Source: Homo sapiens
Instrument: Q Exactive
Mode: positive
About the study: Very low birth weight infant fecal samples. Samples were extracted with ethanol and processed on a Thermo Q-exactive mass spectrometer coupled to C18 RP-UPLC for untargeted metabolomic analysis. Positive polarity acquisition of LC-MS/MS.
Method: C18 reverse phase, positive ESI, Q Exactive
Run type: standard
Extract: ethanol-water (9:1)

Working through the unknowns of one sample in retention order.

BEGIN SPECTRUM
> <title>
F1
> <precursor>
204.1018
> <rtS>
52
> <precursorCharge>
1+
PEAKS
* 60.045 = 0.06 = C2H6NO+
* 81.070 = 0.03 = C6H9+
* 83.049 = 0.03 = C5H7O+
* 95.086 = 0.06 = C7H11+
* 97.065 = 0.21 = C6H9O+
* 123.081 = 0.10 = C8H11O+ loss of C4H3NO
* 139.982 = 0.03
* 141.091 = 0.30
* 176.107 = 0.25 = C11H14NO+ loss of CO
* 204.102 = 1.00 = precursor
END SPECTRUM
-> Best ion formula, uncertain: C12H14NO2+. (p = 0.78)

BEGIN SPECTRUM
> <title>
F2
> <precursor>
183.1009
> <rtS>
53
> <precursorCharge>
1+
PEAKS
* 95.049 = 0.24 = C6H7O+ loss of C4H8O2
* 113.964 = 1.00
* 123.044 = 0.28 = C7H7O2+ loss of C3H8O
* 123.080 = 0.29 = C8H11O+ loss of C2H4O2
* 125.060 = 0.39 = C7H9O2+ loss of C3H6O
* 131.974 = 0.44
* 137.096 = 0.21 = C9H13O+ loss of CH2O2
* 141.959 = 0.18
* 159.969 = 0.21
* 165.091 = 0.30 = C10H13O2+ loss of H2O
END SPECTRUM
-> Best ion formula, uncertain: C10H15O3+. A better scan would help confirm this. (p = 0.89)

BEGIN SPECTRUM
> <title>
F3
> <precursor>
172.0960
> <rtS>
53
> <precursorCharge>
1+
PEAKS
* 55.055 = 0.47 = C4H7+
* 72.045 = 0.42 = C3H6NO+
* 87.044 = 0.66 = C4H7O2+ loss of C4H7NO
* 89.071 = 0.60
* 126.091 = 0.49 = C7H12NO+ loss of CH2O2
* 130.966 = 0.44
* 139.039 = 0.43
* 148.977 = 1.00
* 150.014 = 0.38
* 154.086 = 0.76 = C8H12NO2+ loss of H2O
END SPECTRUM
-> Likely formula C8H13NO3 ([M+H]+, ion C8H14NO3+). (p = 0.73)

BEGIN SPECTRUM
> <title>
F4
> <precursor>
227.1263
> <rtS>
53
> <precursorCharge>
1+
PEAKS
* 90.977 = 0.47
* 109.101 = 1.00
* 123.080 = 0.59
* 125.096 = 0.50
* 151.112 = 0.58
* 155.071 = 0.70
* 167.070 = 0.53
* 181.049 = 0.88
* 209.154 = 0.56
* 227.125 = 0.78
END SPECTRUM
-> By mass alone: 155.071 C8H11O3+, 151.112 C10H15O+, 109.101 C8H13+. No formula scored well. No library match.

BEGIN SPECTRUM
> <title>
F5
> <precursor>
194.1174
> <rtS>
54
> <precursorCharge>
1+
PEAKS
* 58.066 = 0.21 = C3H8N+
* 59.050 = 0.02
* 89.060 = 0.03
* 107.049 = 0.02
* 135.044 = 0.57 = C8H7O2+ loss of C3H9N
* 135.080 = 0.02 = C9H11O+ loss of C2H5NO
* 136.047 = 0.04
* 138.066 = 0.03
* 170.973 = 0.02
* 194.118 = 1.00 = precursor
END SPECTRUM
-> [M]+ of C11H16NO2; a weak lead is (4-carboxyphenyl)methyl-trimethylazanium, C[N+](C)(C)Cc1ccc(C(=O)O)cc1 or something close to it. (p = 0.52).
Chance of each structure for C11H16NO2 [M]+: (4-carboxyphenyl)methyl-trimethylazanium, C[N+](C)(C)Cc1ccc(C(=O)O)cc1, p=39% | (3-carboxyphenyl)methyl-trimethylazanium, C[N+](C)(C)Cc1cccc(C(=O)O)c1, p=6% | something else, p=55%

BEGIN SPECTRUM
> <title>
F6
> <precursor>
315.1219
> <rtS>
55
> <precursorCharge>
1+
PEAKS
* 105.034 = 0.17 = C7H5O+ benzoyl
* 106.037 = 0.01
* 149.060 = 1.00 = C9H9O2+ (piece *CCOC(=O)c1ccccc1)
* 150.063 = 0.10
END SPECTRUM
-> [M+H]+ of C18H18O5, probably Diethylene glycol dibenzoate, O=C(OCCOCCOC(=O)c1ccccc1)c1ccccc1. (p = 0.84).
Chance of each structure for C18H18O5 [M+H]+: Diethylene glycol dibenzoate, O=C(OCCOCCOC(=O)c1ccccc1)c1ccccc1, p=84% | something else, p=16%

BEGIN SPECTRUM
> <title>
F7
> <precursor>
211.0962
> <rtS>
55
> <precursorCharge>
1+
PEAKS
* 95.049 = 0.03
* 99.044 = 0.06 = C5H7O2+
* 105.033 = 0.60 = C7H5O+
* 106.037 = 0.04
* 114.055 = 0.03
* 133.101 = 0.02
* 149.060 = 1.00 = C9H9O2+ loss of C2H6O2
* 150.063 = 0.11
* 193.123 = 0.03
* 211.094 = 0.03 = precursor
END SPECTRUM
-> [M+H]+ of C11H14O4; a weak lead is 2-(2-Hydroxyethoxy)ethyl benzoate, O=C(OCCOCCO)c1ccccc1 or something close to it. Class: Benzene and substituted derivatives. (p = 0.52).
Chance of each structure for C11H14O4 [M+H]+: 2-(2-Hydroxyethoxy)ethyl benzoate, O=C(OCCOCCO)c1ccccc1, p=44% | something else, p=56%

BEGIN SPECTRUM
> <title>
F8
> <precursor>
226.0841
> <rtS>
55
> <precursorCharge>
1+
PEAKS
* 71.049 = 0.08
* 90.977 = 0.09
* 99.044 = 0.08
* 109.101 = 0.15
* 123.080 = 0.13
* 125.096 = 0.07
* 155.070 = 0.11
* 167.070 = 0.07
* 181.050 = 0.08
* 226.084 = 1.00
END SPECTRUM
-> No formula scored well. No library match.

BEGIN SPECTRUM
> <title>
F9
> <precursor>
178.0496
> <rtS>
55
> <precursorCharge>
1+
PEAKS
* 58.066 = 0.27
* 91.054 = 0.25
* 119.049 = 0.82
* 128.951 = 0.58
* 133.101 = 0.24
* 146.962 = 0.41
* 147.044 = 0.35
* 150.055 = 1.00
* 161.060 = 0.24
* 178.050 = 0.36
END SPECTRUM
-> Best ion formula, uncertain: C9H8NO3+.

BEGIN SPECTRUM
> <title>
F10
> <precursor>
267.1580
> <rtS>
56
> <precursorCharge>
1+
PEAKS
* 59.050 = 0.10 = C3H7O+
* 93.070 = 0.10 = C7H9+
* 99.044 = 0.24 = C5H7O2+
* 173.096 = 0.10 = C12H13O+ loss of C3H10O3
* 189.128 = 0.12 = C13H17O+ loss of C2H6O3
* 209.117 = 0.30 = C12H17O3+ loss of C3H6O
* 231.138 = 0.21 = C15H19O2+ loss of 2 H2O
* 249.148 = 0.25 = C15H21O3+ loss of H2O
* 250.107 = 0.38
* 267.157 = 1.00 = precursor
END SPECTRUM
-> Best ion formula, uncertain: C15H23O4+. (p = 0.84)

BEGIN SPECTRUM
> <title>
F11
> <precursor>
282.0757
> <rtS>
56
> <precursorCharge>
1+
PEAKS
* 99.044 = 0.04
* 107.085 = 0.01
* 109.065 = 0.01
* 210.056 = 0.08 = C13H8NO2+ loss of C3H4O2
* 210.092 = 0.06 = C14H12NO+ loss of C2O3
* 238.086 = 0.66 = C15H12NO2+ loss of CO2
* 239.090 = 0.12
* 247.133 = 0.01
* 265.142 = 0.03
* 282.076 = 1.00 = precursor
END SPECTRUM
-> Likely formula C16H11NO4 ([M+H]+, ion C16H12NO4+). (p = 0.80)

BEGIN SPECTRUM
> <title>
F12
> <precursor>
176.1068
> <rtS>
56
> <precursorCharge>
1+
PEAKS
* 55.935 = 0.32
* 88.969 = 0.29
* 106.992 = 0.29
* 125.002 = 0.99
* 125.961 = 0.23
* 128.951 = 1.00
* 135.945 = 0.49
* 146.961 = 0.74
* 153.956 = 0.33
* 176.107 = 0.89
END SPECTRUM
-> Best ion formula, uncertain: C11H14NO+. Another ion of the same compound would help confirm this. Much of the strong signal is not assigned to this ion.

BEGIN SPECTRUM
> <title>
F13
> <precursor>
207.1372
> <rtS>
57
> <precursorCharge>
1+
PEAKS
* 58.066 = 0.35
* 105.033 = 0.58 = C7H5O+
* 121.101 = 0.35 = C9H13+ loss of C4H6O2
* 149.060 = 0.79 = C9H9O2+ loss of C4H10
* 149.096 = 1.00 = C10H13O+ loss of C3H6O
* 178.086 = 0.45
* 178.113 = 0.98
* 184.969 = 0.74
* 190.108 = 0.72
* 207.138 = 0.45 = precursor
END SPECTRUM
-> Best ion formula, uncertain: C13H19O2+. A better scan would help confirm this. (p = 0.88).
Chance of each structure for C13H18O2 [M+H]+: 4-Oxo-b-ionone, CC(=O)C=CC1=C(C)C(=O)CCC1(C)C, p=10% | something else, p=90%

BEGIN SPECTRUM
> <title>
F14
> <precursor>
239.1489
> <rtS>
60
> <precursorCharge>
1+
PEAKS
* 59.050 = 0.17 = C3H7O+
* 87.044 = 0.05 = C4H7O2+
* 89.060 = 1.00 = C4H9O2+
* 105.034 = 0.32 = C7H5O+
* 133.086 = 0.35 = C6H13O3+
* 163.075 = 0.27
* 172.097 = 0.05
* 195.123 = 0.05 = C8H19O5+ loss of C2H4O
* 222.113 = 0.05
* 239.149 = 0.05 = precursor
END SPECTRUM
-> Likely pentaethylene glycol, OCCOCCOCCOCCOCCO or a close isomer (C10H22O6, [M+H]+). Class: Organooxygen compounds. (p = 0.72).
Chance of each structure for C10H22O6 [M+H]+: pentaethylene glycol, OCCOCCOCCOCCOCCO, p=45% | something else, p=55%

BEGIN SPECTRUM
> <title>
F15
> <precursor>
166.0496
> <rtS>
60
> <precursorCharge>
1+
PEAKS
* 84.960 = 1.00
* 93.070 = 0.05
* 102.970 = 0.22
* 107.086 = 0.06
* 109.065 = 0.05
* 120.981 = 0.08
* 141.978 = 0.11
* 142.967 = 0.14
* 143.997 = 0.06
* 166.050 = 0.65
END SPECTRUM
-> Best ion formula, uncertain: C8H8NO3+. The call may need more than this one scan. Much of the strong signal is not assigned to this ion.

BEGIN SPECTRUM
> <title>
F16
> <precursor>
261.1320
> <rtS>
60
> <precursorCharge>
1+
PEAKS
* 65.988 = 0.02
* 83.049 = 0.04 = C5H7O+
* 87.044 = 0.03 = C4H7O2+
* 99.044 = 0.03 = C5H7O2+
* 107.085 = 0.02 = C8H11+
* 123.080 = 0.03 = C8H11O+
* 151.076 = 0.04 = C9H11O2+
* 163.112 = 0.03
* 237.908 = 0.05
* 261.132 = 1.00 = precursor
END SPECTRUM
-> Likely formula C10H22O6 ([M+Na]+, ion C10H22NaO6+). Another ion of the same compound would help confirm this. (p = 0.80)

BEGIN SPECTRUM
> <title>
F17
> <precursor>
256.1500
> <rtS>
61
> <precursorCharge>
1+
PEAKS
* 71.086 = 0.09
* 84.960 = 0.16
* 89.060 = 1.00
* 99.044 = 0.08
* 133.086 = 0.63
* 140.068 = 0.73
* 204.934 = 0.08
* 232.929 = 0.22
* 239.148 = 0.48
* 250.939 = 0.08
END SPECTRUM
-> By mass alone: 89.060 C4H9O2+, 71.086 C5H11+. Commonly read as 89.060 (polyethylene glycol unit), though other structures fit. No formula scored well. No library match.

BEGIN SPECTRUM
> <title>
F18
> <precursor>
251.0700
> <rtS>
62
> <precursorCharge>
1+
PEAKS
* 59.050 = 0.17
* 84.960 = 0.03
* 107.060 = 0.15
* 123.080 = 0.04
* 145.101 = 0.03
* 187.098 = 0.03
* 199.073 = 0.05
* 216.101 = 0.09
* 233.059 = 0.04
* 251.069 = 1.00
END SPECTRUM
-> Best ion formula, uncertain: C16H11O3+. The call may need more than this one scan.

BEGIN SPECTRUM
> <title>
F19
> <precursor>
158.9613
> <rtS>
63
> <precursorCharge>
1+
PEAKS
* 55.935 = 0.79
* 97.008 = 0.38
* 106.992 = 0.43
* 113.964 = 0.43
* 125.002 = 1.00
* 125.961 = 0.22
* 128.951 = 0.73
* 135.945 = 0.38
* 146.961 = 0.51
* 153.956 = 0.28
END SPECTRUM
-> Reads as inorganic or metal-containing ion. (p = 0.80)

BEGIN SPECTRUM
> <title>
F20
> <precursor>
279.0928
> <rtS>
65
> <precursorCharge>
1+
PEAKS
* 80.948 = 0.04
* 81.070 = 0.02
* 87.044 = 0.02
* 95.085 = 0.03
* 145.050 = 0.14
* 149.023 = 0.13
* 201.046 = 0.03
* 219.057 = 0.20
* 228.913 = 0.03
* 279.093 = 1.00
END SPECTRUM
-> Ion formula C18H16OP+; adduct and structure open. A better scan would help confirm this.

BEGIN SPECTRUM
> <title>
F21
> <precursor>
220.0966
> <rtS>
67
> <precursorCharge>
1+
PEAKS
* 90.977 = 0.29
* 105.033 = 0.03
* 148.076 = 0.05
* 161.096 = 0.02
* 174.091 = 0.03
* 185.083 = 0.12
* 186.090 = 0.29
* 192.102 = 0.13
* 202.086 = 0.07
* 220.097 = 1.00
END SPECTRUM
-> Ion formula C12H14NO3+; adduct and structure open.

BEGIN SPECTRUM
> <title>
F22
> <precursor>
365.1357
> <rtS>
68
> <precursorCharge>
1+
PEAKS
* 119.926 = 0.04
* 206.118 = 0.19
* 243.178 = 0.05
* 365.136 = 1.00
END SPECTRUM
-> Best ion formula, uncertain: C20H22NaO5+. A better scan would help confirm this.

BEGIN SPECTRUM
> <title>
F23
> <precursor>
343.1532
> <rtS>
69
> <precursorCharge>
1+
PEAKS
* 105.034 = 0.78 = C7H5O+
* 106.037 = 0.04
* 163.075 = 1.00 = C10H11O2+
* 164.079 = 0.13
END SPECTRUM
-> Tentatively Di(propylene glycol) dibenzoate, CC(COCC(C)OC(=O)c1ccccc1)OC(=O)c1ccccc1 (C20H22O5, [M+H]+). Class: Benzene and substituted derivatives. (p = 0.61).
Chance of each structure for C20H22O5 [M+H]+: Di(propylene glycol) dibenzoate, CC(COCC(C)OC(=O)c1ccccc1)OC(=O)c1ccccc1, p=61% | 2-(2-benzoyloxypropoxy)propyl benzoate, CC(COC(=O)c1ccccc1)OCC(C)OC(=O)c1ccccc1, p=11% | 3-(3-benzoyloxypropoxy)propyl benzoate, O=C(OCCCOCCCOC(=O)c1ccccc1)c1ccccc1, p=10% | 2-(1-benzoyloxypropan-2-yloxy)propyl benzoate, CC(COC(=O)c1ccccc1)OC(C)COC(=O)c1ccccc1, p=9% | something else, p=9%

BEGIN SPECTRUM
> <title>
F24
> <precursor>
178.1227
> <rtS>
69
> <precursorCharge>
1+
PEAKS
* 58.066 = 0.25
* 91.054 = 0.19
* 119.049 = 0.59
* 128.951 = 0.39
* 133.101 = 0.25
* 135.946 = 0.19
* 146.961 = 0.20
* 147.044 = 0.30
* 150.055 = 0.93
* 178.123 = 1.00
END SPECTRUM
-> Likely formula C11H15NO ([M+H]+, ion C11H16NO+).

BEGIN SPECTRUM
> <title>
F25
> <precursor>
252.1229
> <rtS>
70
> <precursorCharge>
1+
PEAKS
* 59.050 = 0.05 = C3H7O+
* 164.107 = 0.02 = C10H14NO+ loss of C3H4O3
* 176.107 = 0.06 = C11H14NO+ loss of C2H4O3
* 178.086 = 0.04 = C10H12NO2+ loss of C3H6O2
* 190.123 = 0.05 = C12H16NO+ loss of CH2O3
* 192.102 = 0.07 = C11H14NO2+ loss of C2H4O2
* 206.118 = 0.08 = C12H16NO2+ loss of CH2O2
* 216.101 = 0.03 = C13H14NO2+ loss of 2 H2O
* 224.129 = 0.17 = C12H18NO3+ loss of CO
* 252.123 = 1.00 = precursor
END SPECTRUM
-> Likely formula C13H17NO4 ([M+H]+, ion C13H18NO4+). (p = 0.83)

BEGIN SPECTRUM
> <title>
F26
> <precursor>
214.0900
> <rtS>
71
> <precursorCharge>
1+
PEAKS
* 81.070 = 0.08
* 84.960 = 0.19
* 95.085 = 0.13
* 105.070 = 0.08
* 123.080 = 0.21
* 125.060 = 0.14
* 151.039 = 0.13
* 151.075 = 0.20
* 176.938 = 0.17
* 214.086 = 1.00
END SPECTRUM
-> By mass alone: 105.070 C8H9+, 95.085 C7H11+, 81.070 C6H9+. No formula scored well. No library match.

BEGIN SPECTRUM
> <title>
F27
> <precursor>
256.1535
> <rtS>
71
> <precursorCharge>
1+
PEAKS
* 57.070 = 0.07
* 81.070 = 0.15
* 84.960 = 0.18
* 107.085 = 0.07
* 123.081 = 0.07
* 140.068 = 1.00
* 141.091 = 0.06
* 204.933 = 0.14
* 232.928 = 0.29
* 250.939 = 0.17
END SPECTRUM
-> Best ion formula, uncertain: C13H22NO4+. The call may need more than this one scan. Much of the strong signal is not assigned to this ion.

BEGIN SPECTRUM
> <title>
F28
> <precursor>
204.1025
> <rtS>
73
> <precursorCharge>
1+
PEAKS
* 60.045 = 0.04 = C2H6NO+
* 81.070 = 0.05 = C6H9+
* 95.086 = 0.04 = C7H11+
* 97.065 = 0.16 = C6H9O+
* 114.055 = 0.02 = C5H8NO2+ loss of C7H6
* 123.080 = 0.06 = C8H11O+ loss of C4H3NO
* 126.055 = 0.04 = C6H8NO2+ loss of C6H6
* 141.091 = 0.19
* 176.107 = 0.23 = C11H14NO+ loss of CO
* 204.102 = 1.00 = precursor
END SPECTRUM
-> Best ion formula, uncertain: C12H14NO2+. (p = 0.78)

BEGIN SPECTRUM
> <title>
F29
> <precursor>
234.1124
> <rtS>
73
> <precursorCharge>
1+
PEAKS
* 57.070 = 0.03
* 84.960 = 0.04
* 118.086 = 0.02
* 151.075 = 0.02
* 175.111 = 0.03 = C12H15O+ loss of CHNO2
* 179.106 = 0.03 = C11H15O2+ loss of C2HNO
* 206.081 = 0.68 = C11H12NO3+ loss of C2H4
* 207.085 = 0.09
* 210.951 = 0.03
* 234.112 = 1.00 = precursor
END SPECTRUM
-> Best ion formula, uncertain: C13H16NO3+. A better scan would help confirm this. (p = 0.74)

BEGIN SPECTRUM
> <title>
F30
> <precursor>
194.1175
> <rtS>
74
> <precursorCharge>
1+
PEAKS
* 58.066 = 0.19 = C3H8N+
* 59.050 = 0.02
* 89.060 = 0.03
* 107.049 = 0.03 = C7H7O+ loss of C4H9NO
* 135.044 = 0.57 = C8H7O2+ loss of C3H9N
* 135.080 = 0.02 = C9H11O+ loss of C2H5NO
* 136.047 = 0.05
* 138.066 = 0.03
* 149.096 = 0.02
* 194.118 = 1.00 = precursor
END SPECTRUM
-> [M]+ of C11H16NO2; a weak lead is (4-carboxyphenyl)methyl-trimethylazanium, C[N+](C)(C)Cc1ccc(C(=O)O)cc1 or something close to it. (p = 0.52).
Chance of each structure for C11H16NO2 [M]+: (4-carboxyphenyl)methyl-trimethylazanium, C[N+](C)(C)Cc1ccc(C(=O)O)cc1, p=39% | (3-carboxyphenyl)methyl-trimethylazanium, C[N+](C)(C)Cc1cccc(C(=O)O)c1, p=6% | something else, p=55%

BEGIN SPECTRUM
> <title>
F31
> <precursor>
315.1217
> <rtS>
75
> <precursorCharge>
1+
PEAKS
* 105.034 = 0.18 = C7H5O+ benzoyl
* 149.060 = 1.00 = C9H9O2+ (piece *CCOC(=O)c1ccccc1)
* 150.063 = 0.10
END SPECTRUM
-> [M+H]+ of C18H18O5, probably Diethylene glycol dibenzoate, O=C(OCCOCCOC(=O)c1ccccc1)c1ccccc1. (p = 0.84).
Chance of each structure for C18H18O5 [M+H]+: Diethylene glycol dibenzoate, O=C(OCCOCCOC(=O)c1ccccc1)c1ccccc1, p=84% | something else, p=16%

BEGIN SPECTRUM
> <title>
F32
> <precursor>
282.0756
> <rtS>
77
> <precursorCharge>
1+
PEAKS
* 71.049 = 0.03
* 95.086 = 0.03
* 99.044 = 0.09
* 107.049 = 0.03
* 107.086 = 0.03
* 210.055 = 0.09 = C13H8NO2+ loss of C3H4O2
* 238.086 = 0.84 = C15H12NO2+ loss of CO2
* 239.089 = 0.12
* 265.143 = 0.06
* 282.076 = 1.00 = precursor
END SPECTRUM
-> Likely formula C16H11NO4 ([M+H]+, ion C16H12NO4+). (p = 0.77)

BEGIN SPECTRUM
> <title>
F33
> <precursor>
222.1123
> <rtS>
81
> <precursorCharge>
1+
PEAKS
* 58.066 = 0.11 = C3H8N+
* 90.977 = 0.66
* 99.044 = 0.11 = C5H7O2+
* 123.081 = 0.11 = C8H11O+ loss of C4H5NO2
* 135.080 = 0.20 = C9H11O+ loss of C3H5NO2
* 163.039 = 0.20 = C9H7O3+ loss of C3H9N
* 163.075 = 0.25 = C10H11O2+ loss of C2H5NO
* 163.112 = 0.10 = C11H15O+ loss of CHNO2
* 186.089 = 0.34
* 222.113 = 1.00 = precursor
END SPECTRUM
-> Likely formula C12H15NO3 ([M+H]+, ion C12H16NO3+). (p = 0.84).
Chance of each structure for C12H15NO3 [M+H]+: Metaxalone, Cc1cc(C)cc(OCC2CN=C(O)O2)c1, p=34% | something else, p=66%

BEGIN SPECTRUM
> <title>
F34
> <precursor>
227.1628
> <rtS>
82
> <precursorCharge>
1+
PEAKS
* 73.029 = 0.45 = C3H5O2+
* 90.976 = 0.74
* 99.044 = 0.45 = C5H7O2+
* 109.101 = 1.00 = C8H13+
* 123.080 = 0.54 = C8H11O+
* 127.112 = 0.45 = C8H15O+
* 151.112 = 0.52 = C10H15O+ loss of C3H8O2
* 155.070 = 0.55 = C8H11O3+ loss of C5H12
* 181.050 = 0.63
* 209.154 = 0.43 = C13H21O2+ loss of H2O
END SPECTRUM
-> Likely formula C13H22O3 ([M+H]+, ion C13H23O3+). A better scan would help confirm this. (p = 0.77)
